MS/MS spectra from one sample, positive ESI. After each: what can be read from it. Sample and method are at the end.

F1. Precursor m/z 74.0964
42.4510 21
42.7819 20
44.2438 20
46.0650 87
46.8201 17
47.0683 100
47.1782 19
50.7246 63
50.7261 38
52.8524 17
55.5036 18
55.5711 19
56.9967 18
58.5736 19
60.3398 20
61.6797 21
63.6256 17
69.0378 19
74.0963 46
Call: Ion formula C4H12N+; adduct and structure open. Possibly formed in the source. Some main peaks are unassigned, so the spectrum may be mixed. tR 6.5 min. CE 35.

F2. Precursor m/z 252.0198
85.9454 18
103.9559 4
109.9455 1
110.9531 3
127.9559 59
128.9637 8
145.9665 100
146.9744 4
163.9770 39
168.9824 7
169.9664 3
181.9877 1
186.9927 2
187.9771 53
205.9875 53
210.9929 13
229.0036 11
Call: Likely inorganic or metal-containing ion. Estimated probability 0.80. tR 6.6 min. CE 35.

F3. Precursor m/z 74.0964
42.0337 1
44.0493 1 C2H6N+ loss of C2H6
46.0650 18 C2H8N+ loss of C2H4
53.0133 1
74.0962 100 precursor
Call: Ion formula C4H12N+; adduct and structure open. Class: Organonitrogen compounds. Possibly formed in the source. Estimated probability 1.00. tR 6.6 min. CE 35.

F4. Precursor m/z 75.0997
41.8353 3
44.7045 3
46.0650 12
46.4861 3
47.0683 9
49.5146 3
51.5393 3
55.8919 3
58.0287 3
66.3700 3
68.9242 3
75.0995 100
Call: Ion formula C4H12N+; adduct and structure open. The selected precursor is its M+1 isotope peak. tR 6.6 min. CE 35.

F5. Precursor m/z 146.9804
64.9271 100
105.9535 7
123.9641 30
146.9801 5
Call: Likely inorganic or metal-containing ion. Estimated probability 0.80. tR 6.7 min. CE 35.

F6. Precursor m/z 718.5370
69.0697 9 C5H9+
71.0854 6 C5H11+
81.0697 12 C6H9+
83.0854 10 C6H11+
85.1010 5 C6H13+
93.0697 3
95.0854 17 C7H11+
97.1010 7 C7H13+
107.0854 2
109.1010 10 C8H13+
111.1166 2
121.1010 5 C9H13+
123.1166 4
135.1166 3
184.0732 9 C5H15NO4P+
239.2367 3
265.2523 4
282.2788 3
308.2947 4 C20H38NO+
313.2737 2
577.5178 100 C37H69O4+
578.5212 10
Call: Ion formula C39H77NO8P+; adduct and structure open. Class: Glycerophospholipids. A better scan would help confirm this. Estimated probability 0.97. tR 6.7 min. CE 35.

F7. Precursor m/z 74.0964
44.0493 1 C2H6N+ loss of C2H6
46.0650 19 C2H8N+ loss of C2H4
53.0132 1
74.0962 100 precursor
Call: Ion formula C4H12N+; adduct and structure open. Possibly formed in the source. Estimated probability 1.00. tR 6.7 min. CE 35.

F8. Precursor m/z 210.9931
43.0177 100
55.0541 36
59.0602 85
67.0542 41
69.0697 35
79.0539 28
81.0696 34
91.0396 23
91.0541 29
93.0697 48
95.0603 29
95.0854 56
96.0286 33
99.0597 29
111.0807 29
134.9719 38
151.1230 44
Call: Unassigned. tR 6.7 min. CE 35.

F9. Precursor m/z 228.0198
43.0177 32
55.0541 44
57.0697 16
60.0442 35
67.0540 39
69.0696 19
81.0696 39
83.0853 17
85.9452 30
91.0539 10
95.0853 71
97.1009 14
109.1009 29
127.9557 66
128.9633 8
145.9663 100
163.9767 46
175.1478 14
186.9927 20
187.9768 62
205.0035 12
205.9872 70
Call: Unassigned. tR 6.7 min. CE 35.

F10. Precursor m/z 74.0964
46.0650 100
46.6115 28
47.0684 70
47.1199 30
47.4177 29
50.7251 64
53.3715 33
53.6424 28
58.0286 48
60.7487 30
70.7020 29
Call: Ion formula C4H12N+; adduct and structure open. Possibly formed in the source. Some main peaks are unassigned, so the spectrum may be mixed. tR 6.7 min. CE 35.

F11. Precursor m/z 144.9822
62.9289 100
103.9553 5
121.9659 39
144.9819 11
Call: Likely inorganic or metal-containing ion. Estimated probability 0.80. tR 6.7 min. CE 35.

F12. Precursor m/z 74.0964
42.0337 1
44.0494 1 C2H6N+ loss of C2H6
46.0650 19 C2H8N+ loss of C2H4
53.0133 1
74.0962 100 precursor
Call: Ion formula C4H12N+; adduct and structure open. Possibly formed in the source. Estimated probability 1.00. tR 6.8 min. CE 35.

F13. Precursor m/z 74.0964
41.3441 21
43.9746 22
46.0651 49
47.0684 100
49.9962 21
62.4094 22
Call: Ion formula C4H12N+; adduct and structure open. Possibly formed in the source. Some main peaks are unassigned, so the spectrum may be mixed. tR 6.8 min. CE 35.

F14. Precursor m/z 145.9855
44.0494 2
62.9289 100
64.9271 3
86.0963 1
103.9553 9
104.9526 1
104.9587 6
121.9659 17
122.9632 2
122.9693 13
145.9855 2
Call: Likely inorganic or metal-containing ion. Estimated probability 0.80. tR 6.8 min. CE 35.

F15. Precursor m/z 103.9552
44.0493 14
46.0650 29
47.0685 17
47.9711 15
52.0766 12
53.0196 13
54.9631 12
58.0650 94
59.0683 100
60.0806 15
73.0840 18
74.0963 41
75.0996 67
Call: No confident match or formula. tR 6.9 min. CE 35.

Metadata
Organism: Homo sapiens
MS platform: Thermo Orbitrap Fusion Lumos Tribrid
Treatment: rapamycin (mTOR inhibitor)
Health: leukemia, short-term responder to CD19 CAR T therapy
Material: CAR-T cells
Method: HILIC positive mode
Run details: outcome: Short term responders
Title: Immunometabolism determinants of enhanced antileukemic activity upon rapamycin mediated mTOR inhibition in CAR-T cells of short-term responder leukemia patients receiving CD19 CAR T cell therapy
